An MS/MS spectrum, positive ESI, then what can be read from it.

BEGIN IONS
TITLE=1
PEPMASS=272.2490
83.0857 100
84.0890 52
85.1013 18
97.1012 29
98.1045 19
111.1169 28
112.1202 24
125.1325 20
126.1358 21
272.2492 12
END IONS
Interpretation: Best ion formula, uncertain: C17H35S+. What was isolated is the M+1 isotope of that ion. Confidence 0.80. Retention 9.9 min.

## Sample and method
Source given for the study: environmental samples
Mass spectrometer: Q Exactive
Preparation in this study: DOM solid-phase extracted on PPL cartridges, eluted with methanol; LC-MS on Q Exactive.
This injection: extract: PPL solid-phase extraction, methanol; setting: water depth 12 m; material: seawater dissolved organic matter (PPL extract)
Study: DOM - Patagonia Fjord
MassIVE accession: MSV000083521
